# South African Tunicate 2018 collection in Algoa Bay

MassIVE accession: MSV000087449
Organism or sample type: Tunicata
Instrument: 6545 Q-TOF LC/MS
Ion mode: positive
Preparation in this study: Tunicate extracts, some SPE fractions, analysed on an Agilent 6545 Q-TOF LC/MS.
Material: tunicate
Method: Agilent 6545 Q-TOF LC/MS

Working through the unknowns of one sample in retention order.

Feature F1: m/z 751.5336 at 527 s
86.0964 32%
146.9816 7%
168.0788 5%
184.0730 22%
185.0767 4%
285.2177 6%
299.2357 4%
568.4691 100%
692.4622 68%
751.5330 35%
Neutral losses: C3H9N to 692.4622. Low-mass fragments fit 86.0964 C5H12N+.

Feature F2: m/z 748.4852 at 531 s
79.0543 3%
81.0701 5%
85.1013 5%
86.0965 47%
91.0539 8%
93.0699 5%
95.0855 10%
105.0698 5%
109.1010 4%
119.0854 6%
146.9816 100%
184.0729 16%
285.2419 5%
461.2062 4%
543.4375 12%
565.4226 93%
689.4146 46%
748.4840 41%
C40H72NNaO8P+; most likely C40H72NO8P as [M+Na]+. No structure assigned.
Fragment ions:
- 81.0701 C6H9+
- 85.1013 C6H13+
- 86.0965 C5H12N+
- 91.0539 C7H7+
- 93.0699 C7H9+
- 95.0855 C7H11+
- 105.0698 C8H9+
- 109.1010 C8H13+
- 119.0854 C9H11+
- 146.9816 C2H5NaO4P+
- 285.2419 C17H33O3+
- 689.4146 C37H63NaO8P+ (loss of C3H9N)
- 748.4840 precursor

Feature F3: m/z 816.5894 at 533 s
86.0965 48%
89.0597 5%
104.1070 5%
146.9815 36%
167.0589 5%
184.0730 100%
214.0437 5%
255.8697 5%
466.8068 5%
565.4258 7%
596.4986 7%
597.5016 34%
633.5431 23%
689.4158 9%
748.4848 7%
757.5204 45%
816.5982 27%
Best ion formula, uncertain: C46H84NNaO7P+. A better scan would help confirm this.
Fragment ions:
- 86.0965 C5H12N+
- 104.1070 C5H14NO+
- 146.9815 C2H5NaO4P+

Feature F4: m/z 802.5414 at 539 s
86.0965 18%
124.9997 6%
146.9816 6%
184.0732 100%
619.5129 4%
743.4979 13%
C46H77NO8P+; most likely C46H76NO8P as [M+H]+. No structure assigned.
Fragment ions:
- 86.0965 C5H12N+
- 124.9997 C2H6O4P+
- 743.4979 C44H72O7P+ (loss of C2H5NO)

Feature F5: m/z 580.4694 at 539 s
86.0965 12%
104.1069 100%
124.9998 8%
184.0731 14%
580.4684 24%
C31H67NO6P+; most likely C31H66NO6P as [M+H]+. No structure assigned.
Fragment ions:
- 86.0965 C5H12N+
- 104.1069 C5H14NO+
- 124.9998 C2H6O4P+
- 580.4684 precursor

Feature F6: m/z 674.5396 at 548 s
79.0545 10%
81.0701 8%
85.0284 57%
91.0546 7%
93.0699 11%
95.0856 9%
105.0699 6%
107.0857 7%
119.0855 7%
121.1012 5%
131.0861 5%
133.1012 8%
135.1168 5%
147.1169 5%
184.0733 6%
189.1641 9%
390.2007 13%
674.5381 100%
Low-mass fragments fit 147.1169 C11H15+, 135.1168 C10H15+, 133.1012 C10H13+, 131.0861 C10H11+, 121.1012 C9H13+, 119.0855 C9H11+, 107.0857 C8H11+, 105.0699 C8H9+, 95.0856 C7H11+, 93.0699 C7H9+, 91.0546 C7H7+, 85.0284 C4H5O2+, 81.0701 C6H9+, 79.0545 C6H7+. Ranked ion formulas (unconfirmed): C41H72NO6+, score 0.11.

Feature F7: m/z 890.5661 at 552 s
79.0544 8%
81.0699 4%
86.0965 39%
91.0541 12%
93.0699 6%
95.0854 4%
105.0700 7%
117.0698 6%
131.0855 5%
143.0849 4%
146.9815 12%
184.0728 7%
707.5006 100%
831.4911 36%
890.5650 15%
Neutral losses: C3H9N to 831.4911. Low-mass fragments fit 117.0698 C9H9+, 105.0700 C8H9+, 93.0699 C7H9+, 91.0541 C7H7+, 86.0965 C5H12N+, 79.0544 C6H7+.

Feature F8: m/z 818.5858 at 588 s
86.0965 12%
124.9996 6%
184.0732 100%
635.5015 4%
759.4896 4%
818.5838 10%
A weak lead: PC 36:2;O2, C44H84NO10P, [M+H]+. A better scan would help confirm this.
Fragment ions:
- 86.0965 C5H12N+
- 124.9996 C2H6O4P+
- 818.5838 precursor

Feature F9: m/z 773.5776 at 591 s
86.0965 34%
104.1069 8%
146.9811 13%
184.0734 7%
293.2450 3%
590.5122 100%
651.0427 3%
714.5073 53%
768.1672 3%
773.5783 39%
Neutral losses: C3H9N to 714.5073. Low-mass fragments fit 104.1069 C5H14NO+, 86.0965 C5H12N+.

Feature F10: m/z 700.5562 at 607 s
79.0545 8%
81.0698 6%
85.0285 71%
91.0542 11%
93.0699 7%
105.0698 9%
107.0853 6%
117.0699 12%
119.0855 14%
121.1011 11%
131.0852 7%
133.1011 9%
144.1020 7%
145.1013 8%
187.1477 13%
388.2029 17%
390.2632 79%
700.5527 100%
Best ion formula, uncertain: C36H78NO11+. This spectrum alone may not be enough to confirm it.
Fragment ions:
- 79.0545 C6H7+
- 81.0698 C6H9+
- 85.0285 C4H5O2+
- 91.0542 C7H7+
- 93.0699 C7H9+
- 105.0698 C8H9+
- 107.0853 C8H11+
- 117.0699 C9H9+
- 119.0855 C9H11+
- 121.1011 C9H13+
- 131.0852 C10H11+
- 133.1011 C10H13+
- 145.1013 C11H13+
- 187.1477 C14H19+
- 700.5527 precursor
Structure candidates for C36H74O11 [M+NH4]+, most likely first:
- CCCCCCCCCCCCCOCCOCCOCCOCCOCCOCCOCCOCCOCCOCCOC(C)C (0.06)
- CCCCCCCCCCCCCOCC(C)OCC(C)OCC(C)OCCOCCOCCOCCOCCOCCOCCO (0.04)
- CCCCCCCCCCCCCCCCOCCOCCOCCOCCOCCOCCOCCOCCOCCOCCO (0.03)
- other (0.87)

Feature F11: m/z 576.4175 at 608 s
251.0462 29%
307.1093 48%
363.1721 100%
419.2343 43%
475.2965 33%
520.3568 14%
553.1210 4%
Neutral losses: C4H8 to 520.3568. Ranked ion formulas (unconfirmed): C34H59NO4P+, score 0.21.

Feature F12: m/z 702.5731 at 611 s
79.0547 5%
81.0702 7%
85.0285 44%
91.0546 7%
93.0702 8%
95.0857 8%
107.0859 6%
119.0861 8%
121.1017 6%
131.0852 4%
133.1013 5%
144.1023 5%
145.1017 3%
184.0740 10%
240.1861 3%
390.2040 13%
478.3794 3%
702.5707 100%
Low-mass fragments fit 145.1017 C11H13+, 144.1023 C7H14NO2+, 133.1013 C10H13+, 131.0852 C10H11+, 121.1017 C9H13+, 119.0861 C9H11+, 107.0859 C8H11+, 95.0857 C7H11+, 93.0702 C7H9+, 91.0546 C7H7+, 85.0285 C4H5O2+, 81.0702 C6H9+, 79.0547 C6H7+.

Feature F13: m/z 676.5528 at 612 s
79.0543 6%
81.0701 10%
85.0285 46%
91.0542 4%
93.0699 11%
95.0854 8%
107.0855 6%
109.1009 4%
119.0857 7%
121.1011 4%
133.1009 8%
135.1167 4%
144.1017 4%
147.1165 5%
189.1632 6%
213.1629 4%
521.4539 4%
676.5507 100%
Low-mass fragments fit 147.1165 C11H15+, 135.1167 C10H15+, 133.1009 C10H13+, 121.1011 C9H13+, 119.0857 C9H11+, 109.1009 C8H13+, 107.0855 C8H11+, 95.0854 C7H11+, 93.0699 C7H9+, 91.0542 C7H7+, 85.0285 C4H5O2+, 81.0701 C6H9+, 79.0543 C6H7+. Ranked ion formulas (unconfirmed): C41H74NO6+, score 0.41.

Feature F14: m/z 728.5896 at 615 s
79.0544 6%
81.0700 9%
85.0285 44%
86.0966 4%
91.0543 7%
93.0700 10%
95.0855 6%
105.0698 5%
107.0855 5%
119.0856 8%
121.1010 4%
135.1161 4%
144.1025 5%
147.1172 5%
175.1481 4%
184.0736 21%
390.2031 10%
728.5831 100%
Low-mass fragments fit 147.1172 C11H15+, 144.1025 C7H14NO2+, 121.1010 C9H13+, 119.0856 C9H11+, 107.0855 C8H11+, 105.0698 C8H9+, 95.0855 C7H11+, 93.0700 C7H9+, 91.0543 C7H7+, 86.0966 C5H12N+, 85.0285 C4H5O2+, 81.0700 C6H9+, 79.0544 C6H7+.

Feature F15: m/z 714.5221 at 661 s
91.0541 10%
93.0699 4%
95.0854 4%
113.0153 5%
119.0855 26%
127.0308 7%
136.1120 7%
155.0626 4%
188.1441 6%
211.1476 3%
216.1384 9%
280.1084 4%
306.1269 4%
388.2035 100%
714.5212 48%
Low-mass fragments fit 136.1120 C9H14N+, 119.0855 C9H11+, 91.0541 C7H7+. Ranked ion formulas (unconfirmed): C43H73NO5P+, score 0.19.

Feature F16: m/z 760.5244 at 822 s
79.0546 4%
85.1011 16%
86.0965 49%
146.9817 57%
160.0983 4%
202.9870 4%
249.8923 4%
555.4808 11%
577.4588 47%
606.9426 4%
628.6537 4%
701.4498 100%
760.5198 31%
C42H76NNaO7P+; most likely C42H76NO7P as [M+Na]+. No structure assigned. Class: Glycerophospholipids.
Fragment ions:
- 79.0546 C6H7+
- 85.1011 C6H13+
- 86.0965 C5H12N+
- 146.9817 C2H5NaO4P+
- 701.4498 C39H67NaO7P+ (loss of C3H9N)
- 760.5198 precursor

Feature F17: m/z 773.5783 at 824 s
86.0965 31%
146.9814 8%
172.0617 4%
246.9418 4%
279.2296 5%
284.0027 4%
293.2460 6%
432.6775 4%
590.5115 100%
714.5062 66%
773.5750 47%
Neutral losses: C3H9N to 714.5062. Low-mass fragments fit 86.0965 C5H12N+.
